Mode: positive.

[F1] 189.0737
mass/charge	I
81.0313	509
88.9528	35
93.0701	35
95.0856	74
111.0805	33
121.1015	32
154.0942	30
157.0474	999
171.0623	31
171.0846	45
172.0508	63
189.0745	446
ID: Tentative composition C6H14NaO5+. Confidence 0.71. Eluted at 1.4 min.
Peak assignments: 189.0745 precursor | 157.0474 C5H10NaO4+ | 81.0313 C3H6NaO+

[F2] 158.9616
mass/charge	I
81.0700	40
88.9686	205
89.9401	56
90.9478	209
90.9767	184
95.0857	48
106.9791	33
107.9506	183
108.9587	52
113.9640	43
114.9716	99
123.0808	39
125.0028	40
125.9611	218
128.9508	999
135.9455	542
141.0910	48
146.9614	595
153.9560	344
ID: Likely inorganic or metal-containing ion. Confidence 0.80. Eluted at 1.4 min.

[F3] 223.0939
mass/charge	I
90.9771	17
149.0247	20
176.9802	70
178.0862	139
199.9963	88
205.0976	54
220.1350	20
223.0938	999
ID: Tentative composition C10H16NaO4+. This ion alone may not settle the call. Eluted at 1.5 min.

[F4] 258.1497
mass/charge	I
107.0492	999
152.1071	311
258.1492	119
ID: Likely formula C16H19NO2 ([M+H]+, ion C16H20NO2+). Confidence 0.72. Eluted at 1.6 min.
Peak assignments: 258.1492 precursor | 152.1071 C9H14NO+ | 107.0492 C7H7O+

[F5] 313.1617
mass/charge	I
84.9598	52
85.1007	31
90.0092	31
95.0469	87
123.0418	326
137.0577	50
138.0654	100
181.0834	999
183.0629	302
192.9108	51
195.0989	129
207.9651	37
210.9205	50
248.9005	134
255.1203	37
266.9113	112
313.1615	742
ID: Likely formula C14H26O6 ([M+Na]+, ion C14H26NaO6+). Confidence 0.86. Eluted at 1.6 min.
Peak assignments: 313.1615 precursor | 195.0989 C9H16NaO3+ | 183.0629 C7H12NaO4+ | 181.0834 C8H14NaO3+ | 137.0577 C6H10NaO2+ | 123.0418 C5H8NaO2+ | 95.0469 C4H8NaO+

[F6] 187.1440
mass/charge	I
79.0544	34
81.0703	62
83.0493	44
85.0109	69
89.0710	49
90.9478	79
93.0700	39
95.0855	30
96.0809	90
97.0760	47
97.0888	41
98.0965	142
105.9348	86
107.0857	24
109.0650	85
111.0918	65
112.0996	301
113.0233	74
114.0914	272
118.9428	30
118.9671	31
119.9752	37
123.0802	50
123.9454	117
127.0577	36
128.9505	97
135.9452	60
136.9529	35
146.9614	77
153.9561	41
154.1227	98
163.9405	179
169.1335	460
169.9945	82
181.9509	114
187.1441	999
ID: Likely formula C9H18N2O2 ([M+H]+, ion C9H19N2O2+). Confidence 0.88. Eluted at 1.8 min.
Peak assignments: 187.1441 precursor | 169.1335 C9H17N2O+ | 123.0802 C8H11O+ | 114.0914 C6H12NO+ | 111.0918 C6H11N2+ | 109.0650 C7H9O+ | 107.0857 C8H11+ | 98.0965 C6H12N+ | 97.0760 C5H9N2+ | 96.0809 C6H10N+ | 95.0855 C7H11+ | 93.0700 C7H9+ | 89.0710 C3H9N2O+ | 83.0493 C5H7O+ | 81.0703 C6H9+ | 79.0544 C6H7+

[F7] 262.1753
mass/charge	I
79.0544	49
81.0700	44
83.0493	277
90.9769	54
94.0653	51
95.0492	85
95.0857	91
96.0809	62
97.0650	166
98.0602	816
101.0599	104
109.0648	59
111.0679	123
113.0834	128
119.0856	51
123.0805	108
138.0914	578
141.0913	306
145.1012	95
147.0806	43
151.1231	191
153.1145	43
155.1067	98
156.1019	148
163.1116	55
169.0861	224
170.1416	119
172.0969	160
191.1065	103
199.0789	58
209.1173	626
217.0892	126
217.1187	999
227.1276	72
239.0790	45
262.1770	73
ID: Precursor loses C2H7N to 217.1187. By mass alone: 141.0913 C8H13O2+, 101.0599 C5H9O2+, 98.0602 C5H8NO+, 97.0650 C6H9O+, 96.0809 C6H10N+, 95.0857 C7H11+, 83.0493 C5H7O+. Eluted at 1.8 min.

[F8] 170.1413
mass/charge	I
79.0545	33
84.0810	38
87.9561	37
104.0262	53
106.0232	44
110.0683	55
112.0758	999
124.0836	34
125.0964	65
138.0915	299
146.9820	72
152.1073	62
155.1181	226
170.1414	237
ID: By mass alone: 155.1181 C8H15N2O+, 125.0964 C8H13O+, 112.0758 C6H10NO+. Eluted at 1.8 min.

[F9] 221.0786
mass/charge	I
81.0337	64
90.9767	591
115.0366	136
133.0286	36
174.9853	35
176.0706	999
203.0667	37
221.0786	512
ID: Tentative composition C10H14NaO4+. This ion alone may not settle the call. Some main peaks are unassigned, so the spectrum may be mixed. Eluted at 1.9 min.

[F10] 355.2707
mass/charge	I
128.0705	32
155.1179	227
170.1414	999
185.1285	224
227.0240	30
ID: Formula candidates: C18H35N4O3+ (score 0.60, explains 93%). The first would be C18H34N4O3 as [M+H]+. If C18H35N4O3+: peaks explained: 185.1285 C9H17N2O2+, 155.1179 C8H15N2O+. Eluted at 1.9 min.

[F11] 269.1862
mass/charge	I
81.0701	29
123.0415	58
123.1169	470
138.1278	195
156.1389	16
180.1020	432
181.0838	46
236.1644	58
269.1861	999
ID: The ion is C14H25N2O3+. This scan alone may not settle the call. Confidence 0.95. Eluted at 2.0 min.
Peak assignments: 269.1861 precursor | 180.1020 C10H14NO2+ | 138.1278 C9H16N+ | 123.1169 C9H15+ | 81.0701 C6H9+

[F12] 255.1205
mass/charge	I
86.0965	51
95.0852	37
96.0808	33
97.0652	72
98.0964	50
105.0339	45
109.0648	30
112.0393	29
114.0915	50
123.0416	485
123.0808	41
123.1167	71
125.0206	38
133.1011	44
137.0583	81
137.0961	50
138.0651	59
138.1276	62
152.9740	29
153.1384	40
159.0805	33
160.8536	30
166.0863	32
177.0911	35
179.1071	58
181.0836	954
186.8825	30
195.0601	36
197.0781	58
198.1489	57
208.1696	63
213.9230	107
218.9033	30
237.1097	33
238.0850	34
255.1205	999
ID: Likely formula C11H20O5 ([M+Na]+, ion C11H20NaO5+). This scan alone may not settle the call. Confidence 0.84. Eluted at 2.0 min.
Peak assignments: 255.1205 precursor | 197.0781 C8H14NaO4+ | 181.0836 C8H14NaO3+ | 179.1071 C11H15O2+ | 137.0961 C9H13O+ | 137.0583 C6H10NaO2+ | 133.1011 C10H13+ | 123.1167 C9H15+ | 123.0808 C8H11O+ | 123.0416 C5H8NaO2+ | 105.0339 C7H5O+ | 97.0652 C6H9O+

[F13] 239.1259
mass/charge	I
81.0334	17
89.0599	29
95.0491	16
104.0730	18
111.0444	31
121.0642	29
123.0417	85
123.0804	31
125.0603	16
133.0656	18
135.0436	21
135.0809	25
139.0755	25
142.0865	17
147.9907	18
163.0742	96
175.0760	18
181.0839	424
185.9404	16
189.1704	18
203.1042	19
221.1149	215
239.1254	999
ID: Likely formula C11H20O4 ([M+Na]+, ion C11H20NaO4+). Confidence 0.86. Eluted at 2.0 min.
Peak assignments: 239.1254 precursor | 221.1149 C11H18NaO3+ | 181.0839 C8H14NaO3+ | 139.0755 C8H11O2+ | 135.0809 C9H11O+ | 133.0656 C9H9O+ | 123.0804 C8H11O+ | 123.0417 C5H8NaO2+ | 121.0642 C8H9O+ | 111.0444 C6H7O2+ | 89.0599 C4H9O2+ | 81.0334 C5H5O+

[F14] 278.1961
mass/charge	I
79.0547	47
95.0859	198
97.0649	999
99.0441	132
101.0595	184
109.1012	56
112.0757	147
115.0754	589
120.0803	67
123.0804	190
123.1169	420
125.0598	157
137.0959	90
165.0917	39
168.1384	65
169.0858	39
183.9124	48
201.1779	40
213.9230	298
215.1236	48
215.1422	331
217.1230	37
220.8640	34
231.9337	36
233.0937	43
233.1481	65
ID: Tentative composition C13H28NO5+. This spectrum alone may not be enough to confirm it. Confidence 0.71. Eluted at 2.0 min.
Peak assignments: 168.1384 C10H18NO+ | 137.0959 C9H13O+ | 125.0598 C7H9O2+ | 123.1169 C9H15+ | 123.0804 C8H11O+ | 115.0754 C6H11O2+ | 109.1012 C8H13+ | 101.0595 C5H9O2+ | 99.0441 C5H7O2+ | 97.0649 C6H9O+ | 95.0859 C7H11+ | 79.0547 C6H7+

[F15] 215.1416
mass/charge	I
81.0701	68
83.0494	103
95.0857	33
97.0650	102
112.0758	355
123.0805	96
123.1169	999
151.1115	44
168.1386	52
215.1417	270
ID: By mass alone: 123.1169 C9H15+, 97.0650 C6H9O+, 83.0494 C5H7O+, 81.0701 C6H9+. Eluted at 2.0 min.

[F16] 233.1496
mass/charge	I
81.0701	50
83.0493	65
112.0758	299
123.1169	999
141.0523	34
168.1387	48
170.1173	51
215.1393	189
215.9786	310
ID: Tentative composition C10H21N2O4+. Confidence 0.56. Eluted at 2.0 min.
Peak assignments: 215.1393 C10H19N2O3+ | 170.1173 C9H16NO2+ | 123.1169 C9H15+ | 112.0758 C6H10NO+ | 83.0493 C5H7O+ | 81.0701 C6H9+

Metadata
Organism: Marinobacter
Instrument: Q Exactive
Preparation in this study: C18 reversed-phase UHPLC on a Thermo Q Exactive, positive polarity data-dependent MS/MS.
Project: Bacterial inhibitory zone exp 20190118
MassIVE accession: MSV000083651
